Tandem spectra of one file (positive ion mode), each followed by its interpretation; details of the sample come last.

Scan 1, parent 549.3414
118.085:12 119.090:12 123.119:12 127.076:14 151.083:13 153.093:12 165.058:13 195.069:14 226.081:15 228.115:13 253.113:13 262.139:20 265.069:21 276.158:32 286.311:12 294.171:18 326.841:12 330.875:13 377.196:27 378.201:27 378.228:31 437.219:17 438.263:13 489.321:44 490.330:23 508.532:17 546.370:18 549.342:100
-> Neutral losses: C2H4O2 to 489.321. Fragments with one fitting formula: 127.076 C7H11O2+, 118.085 C5H12NO2+. Retention 539 s.

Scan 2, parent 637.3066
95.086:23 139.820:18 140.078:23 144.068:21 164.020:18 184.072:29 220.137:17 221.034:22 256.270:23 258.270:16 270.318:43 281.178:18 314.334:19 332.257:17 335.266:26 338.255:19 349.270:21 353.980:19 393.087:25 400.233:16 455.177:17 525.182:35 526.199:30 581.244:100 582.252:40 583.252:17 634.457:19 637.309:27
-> Neutral losses: C4H8 to 581.244. Fragments with one fitting formula: 95.086 C7H11+. Retention 485 s.

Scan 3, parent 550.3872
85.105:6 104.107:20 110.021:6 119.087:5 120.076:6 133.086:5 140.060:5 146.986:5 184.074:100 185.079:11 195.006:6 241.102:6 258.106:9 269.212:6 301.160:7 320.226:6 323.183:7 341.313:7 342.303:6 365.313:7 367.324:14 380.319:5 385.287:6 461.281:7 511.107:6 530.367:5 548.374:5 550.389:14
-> Likely the lipid LPC 20:1 (C28H56NO7P, [M+H]+). Estimated probability 0.81. Retention 435 s.
Peaks:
- 104.107: C5H14NO+
- 269.212: C16H29O3+
- 367.324: C26H41N+•
- 385.287: C22H42O3P+ (C6H15NO4 lost)
- 550.389: C28H57NO7P+ precursor

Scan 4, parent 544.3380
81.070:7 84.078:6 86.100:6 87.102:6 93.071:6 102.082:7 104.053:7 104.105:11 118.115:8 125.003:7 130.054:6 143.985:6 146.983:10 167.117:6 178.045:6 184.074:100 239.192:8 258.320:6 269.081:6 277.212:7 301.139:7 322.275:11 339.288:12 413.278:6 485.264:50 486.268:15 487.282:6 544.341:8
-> Ion formula probably C26H52NNaO7P+. A better scan would help confirm this. Estimated probability 0.74. Retention 424 s.
Peaks:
- 81.070: C6H9+
- 143.985: C4H3NO3P+
- 146.983: C4H4O4P+
- 277.212: C16H30NaO2+
- 322.275: C20H36NO2+
- 413.278: C21H43NaO4P+ (C5H9NO3 lost)
- 485.264: C23H43NaO7P+ (C3H9N lost)
- 544.341: C26H52NNaO7P+ precursor

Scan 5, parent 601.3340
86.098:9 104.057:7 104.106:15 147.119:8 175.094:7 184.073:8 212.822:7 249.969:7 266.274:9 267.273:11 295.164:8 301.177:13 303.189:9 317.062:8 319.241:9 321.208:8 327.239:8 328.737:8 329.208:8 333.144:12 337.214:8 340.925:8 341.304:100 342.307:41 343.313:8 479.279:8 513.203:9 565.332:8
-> A weak lead: LPI 18:0, C27H53O12P, [M+H]+. Estimated probability 0.57. Retention 428 s.
Peaks:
- 301.177: C12H30O6P+
- 317.062: C9H18O10P+
- 329.208: C14H34O6P+
- 337.214: C16H34O5P+
- 341.304: C21H41O3+
- 479.279: C23H44O8P+ (C4H10O4 lost)

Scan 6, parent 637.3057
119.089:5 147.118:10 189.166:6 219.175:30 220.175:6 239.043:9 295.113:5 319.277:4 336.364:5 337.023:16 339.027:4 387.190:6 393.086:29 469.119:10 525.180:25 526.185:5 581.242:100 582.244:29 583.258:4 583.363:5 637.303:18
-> Neutral losses: C4H8 to 581.242. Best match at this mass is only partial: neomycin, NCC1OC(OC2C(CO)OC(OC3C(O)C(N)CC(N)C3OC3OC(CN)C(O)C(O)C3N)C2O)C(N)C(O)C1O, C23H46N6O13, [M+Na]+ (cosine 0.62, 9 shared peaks). Retention 517 s.

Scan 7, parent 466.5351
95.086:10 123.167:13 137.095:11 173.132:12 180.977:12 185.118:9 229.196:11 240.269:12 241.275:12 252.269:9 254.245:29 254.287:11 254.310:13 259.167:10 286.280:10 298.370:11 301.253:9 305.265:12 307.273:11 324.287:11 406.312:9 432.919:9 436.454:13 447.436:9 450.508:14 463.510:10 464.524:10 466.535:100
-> Ion formula probably C32H68N+. A better scan would help confirm this. Retention 626 s.

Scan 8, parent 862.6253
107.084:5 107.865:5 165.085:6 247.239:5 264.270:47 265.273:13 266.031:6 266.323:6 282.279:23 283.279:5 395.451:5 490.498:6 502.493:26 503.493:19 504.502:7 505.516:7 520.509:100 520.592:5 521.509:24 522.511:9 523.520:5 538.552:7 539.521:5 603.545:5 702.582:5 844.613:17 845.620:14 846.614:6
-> Likely the lipid Hex2Cer 34:1;O2 (C46H87NO13, [M+H]+). A better scan would help confirm this. Estimated probability 0.79. Retention 637 s.
Peaks:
- 266.031: C11H8NO7+
- 282.279: C18H36NO+
- 490.498: C33H64NO+
- 520.509: C34H66NO2+
- 538.552: C35H72NO2+
- 844.613: C46H86NO12+ (H2O lost)
- 845.620: C46H87NO12+•

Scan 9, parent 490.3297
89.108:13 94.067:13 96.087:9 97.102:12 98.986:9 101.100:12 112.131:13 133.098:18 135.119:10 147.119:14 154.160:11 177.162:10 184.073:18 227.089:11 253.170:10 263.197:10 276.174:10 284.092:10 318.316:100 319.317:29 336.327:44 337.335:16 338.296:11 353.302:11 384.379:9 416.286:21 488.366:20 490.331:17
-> Fragments with one fitting formula: 154.160 C10H20N+, 89.108 C4H13N2+. Retention 438 s.

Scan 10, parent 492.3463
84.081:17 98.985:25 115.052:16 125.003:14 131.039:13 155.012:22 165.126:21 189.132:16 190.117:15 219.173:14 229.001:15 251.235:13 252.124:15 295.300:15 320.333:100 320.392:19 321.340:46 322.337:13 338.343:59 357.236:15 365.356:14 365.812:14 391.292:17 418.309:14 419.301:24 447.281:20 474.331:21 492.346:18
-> Ion formula probably C25H51NO6P+. Retention 463 s.

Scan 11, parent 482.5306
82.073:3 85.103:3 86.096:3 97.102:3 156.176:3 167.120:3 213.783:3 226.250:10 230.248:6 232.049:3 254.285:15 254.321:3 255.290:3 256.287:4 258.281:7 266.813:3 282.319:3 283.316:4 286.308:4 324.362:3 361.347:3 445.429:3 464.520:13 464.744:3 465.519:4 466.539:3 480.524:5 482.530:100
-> Ion formula probably C32H68NO+. A better scan would help confirm this. Retention 634 s.

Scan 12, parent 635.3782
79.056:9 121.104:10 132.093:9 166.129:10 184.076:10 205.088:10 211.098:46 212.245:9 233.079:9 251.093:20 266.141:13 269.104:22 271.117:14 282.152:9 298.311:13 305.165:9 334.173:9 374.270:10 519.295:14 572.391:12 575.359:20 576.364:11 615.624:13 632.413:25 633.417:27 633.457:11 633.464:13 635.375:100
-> Ion formula probably C33H56NaO10+. A better scan would help confirm this. Retention 567 s.

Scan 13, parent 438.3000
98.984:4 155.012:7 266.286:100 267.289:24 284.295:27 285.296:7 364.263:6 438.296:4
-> Ion formula probably C21H45NO6P+. A better scan would help confirm this. Retention 418 s.

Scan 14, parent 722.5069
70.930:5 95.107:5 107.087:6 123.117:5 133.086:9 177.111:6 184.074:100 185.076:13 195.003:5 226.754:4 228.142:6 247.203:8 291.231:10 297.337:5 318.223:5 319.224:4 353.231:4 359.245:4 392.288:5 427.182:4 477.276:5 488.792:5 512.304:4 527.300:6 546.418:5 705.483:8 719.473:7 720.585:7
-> Tentative formulas, best first: C43H68N3O6+ (score 0.09, explains 71%). Retention 441 s.

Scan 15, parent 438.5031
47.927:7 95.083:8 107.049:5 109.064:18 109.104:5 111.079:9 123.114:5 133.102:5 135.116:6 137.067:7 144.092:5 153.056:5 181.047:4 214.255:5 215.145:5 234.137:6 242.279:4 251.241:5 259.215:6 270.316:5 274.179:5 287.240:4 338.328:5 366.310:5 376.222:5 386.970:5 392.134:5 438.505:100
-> Ion formula probably C30H64N+. A better scan would help confirm this. Retention 568 s.

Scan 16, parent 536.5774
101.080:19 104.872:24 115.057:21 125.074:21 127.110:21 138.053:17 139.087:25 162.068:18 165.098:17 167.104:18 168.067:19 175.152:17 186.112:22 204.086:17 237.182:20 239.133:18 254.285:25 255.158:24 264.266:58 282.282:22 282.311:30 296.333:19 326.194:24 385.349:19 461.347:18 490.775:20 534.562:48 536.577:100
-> Ion formula probably C36H74NO+. Some main peaks are unassigned, so the spectrum may be mixed. Retention 623 s.

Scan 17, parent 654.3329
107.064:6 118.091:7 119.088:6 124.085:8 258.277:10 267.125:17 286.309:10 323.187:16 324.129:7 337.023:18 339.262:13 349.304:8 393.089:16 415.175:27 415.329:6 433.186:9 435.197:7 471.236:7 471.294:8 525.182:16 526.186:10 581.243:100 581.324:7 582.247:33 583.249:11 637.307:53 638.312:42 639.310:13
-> Ion formula probably C33H54NO8P2+. The call may need more than this one scan. Estimated probability 0.63. Retention 520 s.
Peaks:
- 267.125: C17H17NO2+•
- 286.309: C18H40NO+
- 337.023: C11H15O8P2+
- 393.089: C18H21NO5P2+•
- 525.182: C25H35O8P2+ (C8H19N lost)
- 526.186: C25H36O8P2+•
- 581.243: C29H43O8P2+ (C4H11N lost)
- 637.307: C33H51O8P2+ (NH3 lost)
- 638.312: C33H52O8P2+•
Structure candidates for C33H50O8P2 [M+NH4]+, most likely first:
- CC(C)(C)c1ccc(OP2(=O)OCC3(CO2)COP(=O)(Oc2ccc(C(C)(C)C)cc2C(C)(C)C)OC3)c(C(C)(C)C)c1: 30%
- other: 70%

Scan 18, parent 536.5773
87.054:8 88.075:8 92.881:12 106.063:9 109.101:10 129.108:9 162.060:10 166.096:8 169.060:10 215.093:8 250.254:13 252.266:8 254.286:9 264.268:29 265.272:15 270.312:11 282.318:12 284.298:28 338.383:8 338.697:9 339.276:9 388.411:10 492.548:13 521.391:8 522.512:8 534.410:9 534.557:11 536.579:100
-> Ion formula probably C36H74NO+. Retention 630 s.

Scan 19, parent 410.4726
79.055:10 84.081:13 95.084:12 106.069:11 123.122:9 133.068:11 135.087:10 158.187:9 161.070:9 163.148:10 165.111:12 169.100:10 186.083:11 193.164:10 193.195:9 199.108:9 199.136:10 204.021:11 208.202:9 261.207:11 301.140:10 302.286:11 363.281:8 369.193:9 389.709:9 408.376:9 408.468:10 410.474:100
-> Ion formula probably C28H60N+. Retention 655 s.

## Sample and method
Study organism: Pseudomonas aeruginosa group
Acquired on: maXis
Study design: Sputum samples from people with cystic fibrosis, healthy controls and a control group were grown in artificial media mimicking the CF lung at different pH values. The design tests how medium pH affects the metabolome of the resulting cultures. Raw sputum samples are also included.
Sample: material: sputum (uncultured); health: cystic fibrosis
Title: WinCF pH Experiments
Tags: cystic fibrosis
